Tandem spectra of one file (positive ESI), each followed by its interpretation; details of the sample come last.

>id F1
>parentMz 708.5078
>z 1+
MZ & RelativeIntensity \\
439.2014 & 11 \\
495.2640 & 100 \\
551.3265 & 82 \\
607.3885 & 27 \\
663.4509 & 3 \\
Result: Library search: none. Candidate ion formulas, none certain: C44H71NO4P+ 0.10. It comes off at 23.1 min.

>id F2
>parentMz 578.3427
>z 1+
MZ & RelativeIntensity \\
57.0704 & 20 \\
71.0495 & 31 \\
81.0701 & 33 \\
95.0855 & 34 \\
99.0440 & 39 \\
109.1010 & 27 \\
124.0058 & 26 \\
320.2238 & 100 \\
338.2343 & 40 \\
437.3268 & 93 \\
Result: Ion formula C28H53NO9P+; adduct and structure open. Class: Glycerophospholipids. A better scan would help confirm this. Estimated probability 0.92. It comes off at 23.1 min.
Peak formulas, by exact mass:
  57.0704 C4H9+
  71.0495 C4H7O+
  81.0701 C6H9+
  95.0855 C7H11+
  99.0440 C5H7O2+
  109.1010 C8H13+
  437.3268 C26H45O5+

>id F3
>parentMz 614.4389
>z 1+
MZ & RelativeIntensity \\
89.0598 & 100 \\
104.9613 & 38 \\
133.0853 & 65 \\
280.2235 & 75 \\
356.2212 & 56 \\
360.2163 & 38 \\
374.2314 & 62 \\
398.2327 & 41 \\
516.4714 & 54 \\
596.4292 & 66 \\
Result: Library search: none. No confident formula. Neutral losses: H2O to 596.4292. Low-mass fragments fit 89.0598 C4H9O2+. Possible markers: 89.0598 (polyethylene glycol unit). It comes off at 23.1 min.

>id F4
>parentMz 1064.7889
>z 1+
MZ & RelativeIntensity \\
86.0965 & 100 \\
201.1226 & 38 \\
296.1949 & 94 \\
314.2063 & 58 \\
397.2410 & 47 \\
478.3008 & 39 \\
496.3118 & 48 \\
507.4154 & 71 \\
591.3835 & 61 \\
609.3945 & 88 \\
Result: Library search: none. No confident formula. Low-mass fragments fit 86.0965 C5H12N+. Possible markers: 86.0965 (leucine or isoleucine immonium). It comes off at 23.2 min.

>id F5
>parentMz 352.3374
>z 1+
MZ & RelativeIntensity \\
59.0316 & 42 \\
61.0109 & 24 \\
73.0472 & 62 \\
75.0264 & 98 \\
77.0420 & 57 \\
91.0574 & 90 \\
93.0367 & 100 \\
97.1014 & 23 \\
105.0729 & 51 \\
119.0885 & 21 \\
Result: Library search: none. No confident formula. Low-mass fragments fit 97.1014 C7H13+. It comes off at 23.1 min.

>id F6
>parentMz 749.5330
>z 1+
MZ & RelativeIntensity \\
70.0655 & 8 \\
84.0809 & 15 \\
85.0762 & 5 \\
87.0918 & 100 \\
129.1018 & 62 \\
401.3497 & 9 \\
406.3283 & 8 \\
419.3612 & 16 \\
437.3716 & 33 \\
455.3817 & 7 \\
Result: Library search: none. No confident formula. Low-mass fragments fit 129.1018 C6H13N2O+, 87.0918 C4H11N2+, 85.0762 C4H9N2+, 84.0809 C5H10N+, 70.0655 C4H8N+. Possible markers: 84.0809 (lysine or pipecolate immonium). It comes off at 23.2 min.

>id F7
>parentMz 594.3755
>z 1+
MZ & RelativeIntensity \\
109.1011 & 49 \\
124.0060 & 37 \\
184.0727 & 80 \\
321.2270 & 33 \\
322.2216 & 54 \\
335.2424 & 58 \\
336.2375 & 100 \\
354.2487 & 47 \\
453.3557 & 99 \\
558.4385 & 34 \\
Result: Tentative composition C29H57NO9P+. Class: Glycerophospholipids. Estimated probability 0.78. It comes off at 23.1 min.
Peak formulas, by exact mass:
  109.1011 C8H13+
  184.0727 C5H15NO4P+
  321.2270 C16H33O6+
  322.2216 C15H32NO6+
  335.2424 C17H35O6+
  336.2375 C16H34NO6+
  453.3557 C27H49O5+

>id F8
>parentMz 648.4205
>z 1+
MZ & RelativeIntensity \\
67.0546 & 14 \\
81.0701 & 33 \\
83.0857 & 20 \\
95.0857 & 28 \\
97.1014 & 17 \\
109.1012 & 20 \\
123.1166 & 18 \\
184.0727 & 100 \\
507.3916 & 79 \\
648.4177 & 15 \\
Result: Tentatively the lipid PE 28:2;O (C33H62NO9P, [M+H]+). Estimated probability 0.50. It comes off at 23.1 min.
Peak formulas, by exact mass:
  67.0546 C5H7+
  81.0701 C6H9+
  83.0857 C6H11+
  95.0857 C7H11+
  97.1014 C7H13+
  109.1012 C8H13+
  123.1166 C9H15+
  184.0727 C5H15NO4P+
  507.3916 C30H53NO5+•
  648.4177 C33H63NO9P+ precursor

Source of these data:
Species: Vibrio lentus
MS platform: Q Exactive Plus
Preparation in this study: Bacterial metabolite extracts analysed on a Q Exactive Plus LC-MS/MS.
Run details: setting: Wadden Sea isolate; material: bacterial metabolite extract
Title: microbeMASST submission MPI Bremen
Repository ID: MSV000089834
